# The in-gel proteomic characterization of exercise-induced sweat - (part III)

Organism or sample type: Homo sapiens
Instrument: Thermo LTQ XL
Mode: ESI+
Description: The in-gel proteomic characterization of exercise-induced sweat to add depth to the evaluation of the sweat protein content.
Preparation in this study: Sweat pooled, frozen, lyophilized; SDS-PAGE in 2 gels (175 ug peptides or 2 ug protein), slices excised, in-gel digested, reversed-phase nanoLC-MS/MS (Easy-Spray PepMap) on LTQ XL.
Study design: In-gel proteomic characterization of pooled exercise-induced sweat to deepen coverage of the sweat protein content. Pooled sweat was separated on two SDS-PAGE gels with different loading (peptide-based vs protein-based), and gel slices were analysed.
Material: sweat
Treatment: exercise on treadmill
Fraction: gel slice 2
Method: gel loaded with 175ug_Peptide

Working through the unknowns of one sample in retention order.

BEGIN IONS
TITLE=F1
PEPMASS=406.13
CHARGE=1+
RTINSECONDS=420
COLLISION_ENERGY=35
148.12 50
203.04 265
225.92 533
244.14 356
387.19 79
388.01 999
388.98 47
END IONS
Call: Best ion formula, uncertain: C14H25NNaO11+. This spectrum alone may not be enough to confirm it.

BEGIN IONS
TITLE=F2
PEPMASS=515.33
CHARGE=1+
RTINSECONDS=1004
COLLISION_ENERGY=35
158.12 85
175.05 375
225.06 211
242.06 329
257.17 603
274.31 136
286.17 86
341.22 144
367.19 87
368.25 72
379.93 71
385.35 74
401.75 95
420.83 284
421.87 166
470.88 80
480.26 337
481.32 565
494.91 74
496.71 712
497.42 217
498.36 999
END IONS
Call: Best ion formula, uncertain: C22H43N8O6+. This spectrum alone may not be enough to confirm it.

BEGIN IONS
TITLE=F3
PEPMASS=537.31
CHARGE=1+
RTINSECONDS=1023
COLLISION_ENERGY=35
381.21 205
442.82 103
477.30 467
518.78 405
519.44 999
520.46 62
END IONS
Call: Best ion formula, uncertain: C33H46O4P+. This spectrum alone may not be enough to confirm it.

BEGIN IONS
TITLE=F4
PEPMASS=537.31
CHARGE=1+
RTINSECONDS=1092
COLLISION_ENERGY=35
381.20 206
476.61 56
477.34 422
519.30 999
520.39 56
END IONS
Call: Best ion formula, uncertain: C33H46O4P+. This spectrum alone may not be enough to confirm it.
Ranked candidates for C33H45O4P [M+H]+: 0.23 tris[4-(2-methylbutan-2-yl)phenyl] phosphate, CCC(C)(C)c1ccc(OP(=O)(Oc2ccc(C(C)(C)CC)cc2)Oc2ccc(C(C)(C)CC)cc2)cc1; 0.06 tris[2-(2-methylbutan-2-yl)phenyl] phosphate, CCC(C)(C)c1ccccc1OP(=O)(Oc1ccccc1C(C)(C)CC)Oc1ccccc1C(C)(C)CC; 0.71 something else

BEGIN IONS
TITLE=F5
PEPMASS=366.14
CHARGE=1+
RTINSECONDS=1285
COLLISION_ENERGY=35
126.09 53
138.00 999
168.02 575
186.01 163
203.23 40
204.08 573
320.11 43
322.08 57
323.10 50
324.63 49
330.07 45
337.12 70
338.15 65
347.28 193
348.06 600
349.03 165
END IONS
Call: Best ion formula, uncertain: C14H24NO10+. This spectrum alone may not be enough to confirm it.

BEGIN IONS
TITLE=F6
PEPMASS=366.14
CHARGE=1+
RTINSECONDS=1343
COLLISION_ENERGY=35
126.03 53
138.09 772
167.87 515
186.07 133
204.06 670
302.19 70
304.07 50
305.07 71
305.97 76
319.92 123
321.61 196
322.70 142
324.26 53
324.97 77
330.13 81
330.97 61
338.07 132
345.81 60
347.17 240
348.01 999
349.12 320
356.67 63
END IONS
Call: Best ion formula, uncertain: C14H24NO10+. This spectrum alone may not be enough to confirm it.

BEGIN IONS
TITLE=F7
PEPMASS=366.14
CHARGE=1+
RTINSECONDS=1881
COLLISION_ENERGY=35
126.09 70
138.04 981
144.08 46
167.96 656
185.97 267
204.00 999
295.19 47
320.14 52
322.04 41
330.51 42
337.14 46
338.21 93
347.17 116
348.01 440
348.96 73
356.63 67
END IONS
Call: Best ion formula, uncertain: C14H24NO10+. This spectrum alone may not be enough to confirm it.

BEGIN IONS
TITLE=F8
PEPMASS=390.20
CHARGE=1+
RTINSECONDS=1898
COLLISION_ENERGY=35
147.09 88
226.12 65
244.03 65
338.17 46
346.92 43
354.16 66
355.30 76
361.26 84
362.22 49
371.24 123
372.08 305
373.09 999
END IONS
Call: Best ion formula, uncertain: C15H28N5O7+. This spectrum alone may not be enough to confirm it.

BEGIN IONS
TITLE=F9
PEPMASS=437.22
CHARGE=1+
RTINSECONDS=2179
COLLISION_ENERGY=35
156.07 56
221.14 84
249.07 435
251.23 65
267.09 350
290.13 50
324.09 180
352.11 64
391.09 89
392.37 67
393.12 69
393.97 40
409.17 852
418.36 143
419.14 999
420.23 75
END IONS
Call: Best ion formula, uncertain: C21H34NaO8+. This spectrum alone may not be enough to confirm it.

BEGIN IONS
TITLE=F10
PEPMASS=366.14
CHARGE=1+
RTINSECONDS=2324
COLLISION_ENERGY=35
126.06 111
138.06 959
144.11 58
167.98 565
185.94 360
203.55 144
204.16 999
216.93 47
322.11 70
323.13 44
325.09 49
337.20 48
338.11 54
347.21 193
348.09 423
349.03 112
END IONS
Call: Best ion formula, uncertain: C14H24NO10+. This spectrum alone may not be enough to confirm it.

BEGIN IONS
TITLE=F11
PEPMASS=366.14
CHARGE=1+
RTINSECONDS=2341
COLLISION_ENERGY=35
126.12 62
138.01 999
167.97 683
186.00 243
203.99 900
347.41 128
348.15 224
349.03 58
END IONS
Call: Best ion formula, uncertain: C14H24NO10+. This spectrum alone may not be enough to confirm it.

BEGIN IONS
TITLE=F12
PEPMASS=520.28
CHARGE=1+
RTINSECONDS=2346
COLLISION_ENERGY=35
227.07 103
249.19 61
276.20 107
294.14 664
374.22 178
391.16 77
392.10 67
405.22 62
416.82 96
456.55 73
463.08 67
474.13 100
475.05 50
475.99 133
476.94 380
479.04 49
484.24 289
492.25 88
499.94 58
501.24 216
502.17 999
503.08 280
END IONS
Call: Best ion formula, uncertain: C25H38N5O7+. This spectrum alone may not be enough to confirm it.

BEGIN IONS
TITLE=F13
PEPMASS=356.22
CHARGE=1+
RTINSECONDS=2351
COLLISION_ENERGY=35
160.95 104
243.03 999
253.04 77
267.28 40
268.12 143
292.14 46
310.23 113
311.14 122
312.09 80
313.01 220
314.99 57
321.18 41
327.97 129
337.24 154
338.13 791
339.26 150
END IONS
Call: Best ion formula, uncertain: C17H30N3O5+. This spectrum alone may not be enough to confirm it.

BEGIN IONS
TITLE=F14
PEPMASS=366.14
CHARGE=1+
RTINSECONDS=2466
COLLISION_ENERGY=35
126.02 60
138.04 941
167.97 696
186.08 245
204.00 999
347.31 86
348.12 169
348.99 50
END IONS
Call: Best ion formula, uncertain: C14H24NO10+. This spectrum alone may not be enough to confirm it.

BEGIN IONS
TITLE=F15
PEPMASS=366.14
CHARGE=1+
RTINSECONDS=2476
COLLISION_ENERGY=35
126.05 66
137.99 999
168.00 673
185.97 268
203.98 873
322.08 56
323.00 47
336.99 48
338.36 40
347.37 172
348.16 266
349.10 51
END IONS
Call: Best ion formula, uncertain: C14H24NO10+. This spectrum alone may not be enough to confirm it.
